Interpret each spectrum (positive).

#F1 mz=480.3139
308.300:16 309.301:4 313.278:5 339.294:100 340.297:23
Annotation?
Composition C23H47NO7P+; not identified further. Some main peaks are unassigned, so the spectrum may be mixed. Eluted at 6.6 min.

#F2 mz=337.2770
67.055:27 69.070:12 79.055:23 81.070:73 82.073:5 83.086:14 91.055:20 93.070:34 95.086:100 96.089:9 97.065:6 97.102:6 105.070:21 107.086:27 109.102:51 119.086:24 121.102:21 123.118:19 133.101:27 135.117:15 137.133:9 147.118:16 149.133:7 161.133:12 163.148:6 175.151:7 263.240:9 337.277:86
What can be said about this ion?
A weak lead: MG 18:2, C21H38O4, [M+H-H2O]+. Confidence 0.58. Eluted at 7.6 min.
Peak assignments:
  67.055 C5H7+
  69.070 C5H9+
  79.055 C6H7+
  81.070 C6H9+
  83.086 C6H11+
  91.055 C7H7+
  93.070 C7H9+
  95.086 C7H11+
  97.065 C6H9O+
  97.102 C7H13+
  105.070 C8H9+
  107.086 C8H11+
  109.102 C8H13+
  119.086 C9H11+
  121.102 C9H13+
  123.118 C9H15+
  133.101 C10H13+
  135.117 C10H15+
  137.133 C10H17+
  147.118 C11H15+
  149.133 C11H17+
  161.133 C12H17+
  163.148 C12H19+
  263.240 C18H31O+ loss of C3H6O2
  337.277 C21H37O3+ precursor

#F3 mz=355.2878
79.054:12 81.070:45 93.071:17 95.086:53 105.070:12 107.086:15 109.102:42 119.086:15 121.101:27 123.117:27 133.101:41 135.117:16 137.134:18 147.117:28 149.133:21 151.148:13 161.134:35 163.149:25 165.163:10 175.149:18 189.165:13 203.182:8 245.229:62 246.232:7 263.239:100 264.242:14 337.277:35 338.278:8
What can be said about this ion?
C21H39O4+; most likely C21H38O4 as [M+H]+. No structure assigned. Confidence 0.95. Eluted at 7.5 min.
Peak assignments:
  79.054 C6H7+
  81.070 C6H9+
  93.071 C7H9+
  95.086 C7H11+
  105.070 C8H9+
  107.086 C8H11+
  109.102 C8H13+
  119.086 C9H11+
  121.101 C9H13+
  123.117 C9H15+
  133.101 C10H13+
  135.117 C10H15+
  137.134 C10H17+
  147.117 C11H15+
  149.133 C11H17+
  151.148 C11H19+
  161.134 C12H17+
  163.149 C12H19+
  165.163 C12H21+
  175.149 C13H19+
  189.165 C14H21+
  245.229 C18H29+
  263.239 C18H31O+ loss of C3H8O3
  337.277 C21H37O3+ loss of H2O

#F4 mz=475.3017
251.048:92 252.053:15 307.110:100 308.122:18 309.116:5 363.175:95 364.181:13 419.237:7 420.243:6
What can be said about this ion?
C28H44O4P+; most likely C28H43O4P as [M+H]+. No structure assigned. Likely class: Organic phosphoric acids and derivatives. This scan alone may not settle the call. Confidence 0.85. Eluted at 7.9 min.
Peak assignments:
  307.110 C16H20O4P+
  363.175 C20H28O4P+
  419.237 C24H36O4P+ loss of C4H8
Possible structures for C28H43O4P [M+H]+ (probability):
  0.47 bis(2,4-ditert-butylphenyl) hydrogen phosphate, CC(C)(C)c1ccc(OP(=O)(O)Oc2ccc(C(C)(C)C)cc2C(C)(C)C)c(C(C)(C)C)c1
  0.53 something else

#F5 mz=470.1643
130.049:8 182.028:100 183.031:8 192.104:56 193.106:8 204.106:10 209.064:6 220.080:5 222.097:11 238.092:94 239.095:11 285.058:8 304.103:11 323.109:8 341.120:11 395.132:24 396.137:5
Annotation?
C20H28N3O8S+; most likely C20H27N3O8S as [M+H]+. No structure assigned. This scan alone may not settle the call. Confidence 0.71. Eluted at 3.8 min.
Peak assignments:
  130.049 C5H8NO3+
  204.106 C9H18NO2S+
  285.058 C12H13O8+

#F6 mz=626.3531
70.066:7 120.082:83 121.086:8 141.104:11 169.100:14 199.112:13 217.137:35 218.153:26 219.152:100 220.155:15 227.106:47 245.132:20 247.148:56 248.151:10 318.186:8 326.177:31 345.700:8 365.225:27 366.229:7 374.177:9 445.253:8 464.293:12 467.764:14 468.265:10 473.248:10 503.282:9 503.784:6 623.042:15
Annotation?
C32H52NO11+; most likely C32H51NO11 as [M+H]+. No structure assigned. Likely class: Steroids and steroid derivatives. This scan alone may not settle the call. Confidence 0.82. Eluted at 4.1 min.
Peak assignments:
  70.066 C4H8N+
  120.082 C8H10N+
  169.100 C13H13+
  199.112 C14H15O+
  218.153 C14H20NO+
  227.106 C15H15O2+
  245.132 C19H17+
  247.148 C19H19+
  318.186 C22H24NO+
  503.282 C25H43O10+
Possible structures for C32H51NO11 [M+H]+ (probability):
  0.21 Glycochenodeoxycholic acid 3-glucuronide, CC(CCC(=O)NCC(=O)O)C1CCC2C3C(O)CC4CC(OC5OC(C(=O)O)C(O)C(O)C5O)CCC4(C)C3CCC12C
  0.09 CC(CCC(=O)NCC(=O)O)C1CCC2C3CCC4CC(OC5OC(C(=O)O)C(O)C(O)C5O)CCC4(C)C3CC(O)C12C (in silico)
  0.70 something else

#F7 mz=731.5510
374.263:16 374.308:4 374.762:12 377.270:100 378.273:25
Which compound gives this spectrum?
Composition C42H76NaO8+; not identified further. This scan alone may not settle the call. Confidence 0.93. Eluted at 7.7 min.

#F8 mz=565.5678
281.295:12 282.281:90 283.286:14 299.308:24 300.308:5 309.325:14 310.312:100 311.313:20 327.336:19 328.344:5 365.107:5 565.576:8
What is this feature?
Likely N-[2-(hexadecanoylamino)ethyl]octadecanamide, CCCCCCCCCCCCCCCCCC(=O)NCCNC(=O)CCCCCCCCCCCCCCC or a close isomer (C36H72N2O2, [M+H]+). Likely class: Fatty Acyls. Confidence 0.73. Eluted at 9.5 min.
Peak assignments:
  281.295 C18H37N2+
  282.281 C18H36NO+
  299.308 C18H39N2O+
  309.325 C20H41N2+
  310.312 C20H40NO+
  327.336 C20H43N2O+
Possible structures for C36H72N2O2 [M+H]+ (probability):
  0.73 N-[2-(hexadecanoylamino)ethyl]octadecanamide, CCCCCCCCCCCCCCCCCC(=O)NCCNC(=O)CCCCCCCCCCCCCCC
  0.27 something else

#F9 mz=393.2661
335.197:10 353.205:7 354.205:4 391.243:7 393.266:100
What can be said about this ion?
Best ion formula, uncertain: C21H38NaO5+. This scan alone may not settle the call. Eluted at 6.5 min.

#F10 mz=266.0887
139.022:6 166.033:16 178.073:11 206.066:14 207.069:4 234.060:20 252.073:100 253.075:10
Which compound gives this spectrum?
C13H16NO3S+; most likely C13H15NO3S as [M+H]+. No structure assigned. Some main peaks are unassigned, so the spectrum may be mixed. Eluted at 5.6 min.

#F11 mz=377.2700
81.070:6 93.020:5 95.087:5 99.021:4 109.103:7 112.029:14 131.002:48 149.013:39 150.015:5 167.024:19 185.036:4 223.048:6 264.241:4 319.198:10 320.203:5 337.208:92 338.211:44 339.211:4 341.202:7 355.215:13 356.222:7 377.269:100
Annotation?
Composition C21H38NaO4+; not identified further. Another ion of the same compound would help confirm this. Some main peaks are unassigned, so the spectrum may be mixed. Eluted at 7.6 min.

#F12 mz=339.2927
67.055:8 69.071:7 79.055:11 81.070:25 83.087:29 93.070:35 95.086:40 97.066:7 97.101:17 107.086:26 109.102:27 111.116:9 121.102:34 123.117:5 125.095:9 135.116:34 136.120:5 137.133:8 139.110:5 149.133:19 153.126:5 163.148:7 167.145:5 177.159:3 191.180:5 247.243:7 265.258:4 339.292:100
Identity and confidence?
A weak lead: MG 18:1, C21H40O4, [M+H-H2O]+. Confidence 0.60. Eluted at 8.0 min.
Peak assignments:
  67.055 C5H7+
  69.071 C5H9+
  79.055 C6H7+
  81.070 C6H9+
  83.087 C6H11+
  93.070 C7H9+
  95.086 C7H11+
  97.066 C6H9O+
  97.101 C7H13+
  107.086 C8H11+
  109.102 C8H13+
  111.116 C8H15+
  121.102 C9H13+
  123.117 C9H15+
  125.095 C8H13O+
  135.116 C10H15+
  137.133 C10H17+
  139.110 C9H15O+
  149.133 C11H17+
  153.126 C10H17O+
  163.148 C12H19+
  167.145 C11H19O+
  191.180 C14H23+
  247.243 C18H31+ loss of C3H8O3
  339.292 C21H39O3+ precursor

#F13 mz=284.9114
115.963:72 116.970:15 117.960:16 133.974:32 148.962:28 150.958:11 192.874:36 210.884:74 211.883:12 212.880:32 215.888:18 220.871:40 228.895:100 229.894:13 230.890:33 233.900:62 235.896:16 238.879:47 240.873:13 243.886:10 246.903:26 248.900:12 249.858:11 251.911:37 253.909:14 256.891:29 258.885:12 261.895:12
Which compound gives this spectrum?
Reads as inorganic or metal-containing ion. Confidence 0.80. Eluted at 10.4 min.

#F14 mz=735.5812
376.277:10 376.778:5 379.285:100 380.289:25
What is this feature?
Best ion formula, uncertain: C42H80NaO8+. This scan alone may not settle the call. Confidence 0.86. Eluted at 8.1 min.

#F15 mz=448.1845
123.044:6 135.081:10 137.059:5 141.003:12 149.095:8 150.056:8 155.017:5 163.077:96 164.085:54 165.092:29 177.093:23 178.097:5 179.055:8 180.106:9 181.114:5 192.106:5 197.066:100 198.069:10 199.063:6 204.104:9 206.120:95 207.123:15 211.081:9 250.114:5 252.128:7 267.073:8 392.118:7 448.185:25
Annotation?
C23H30NO6S+; most likely C23H29NO6S as [M+H]+. No structure assigned. Confidence 0.78. Eluted at 5.9 min.
Peak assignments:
  123.044 C7H7O2+
  135.081 C9H11O+
  137.059 C8H9O2+
  149.095 C10H13O+
  150.056 C8H8NO2+
  155.017 C7H7O2S+
  165.092 C10H13O2+
  180.106 C7H18NO2S+
  192.106 C8H18NO2S+
  199.063 C6H15O5S+
  204.104 C9H18NO2S+
  211.081 C11H15O2S+
  252.128 C10H22NO4S+
  392.118 C19H22NO6S+ loss of C4H8

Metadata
Sample origin: Mus musculus
Instrument: impact
Study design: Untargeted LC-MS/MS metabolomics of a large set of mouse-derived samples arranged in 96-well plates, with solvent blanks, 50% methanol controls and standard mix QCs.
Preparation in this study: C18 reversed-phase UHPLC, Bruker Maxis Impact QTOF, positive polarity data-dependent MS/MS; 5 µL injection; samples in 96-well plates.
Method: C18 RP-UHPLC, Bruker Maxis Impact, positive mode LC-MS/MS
Keywords: GNPS, Metabolomics, mus musculus
Accession: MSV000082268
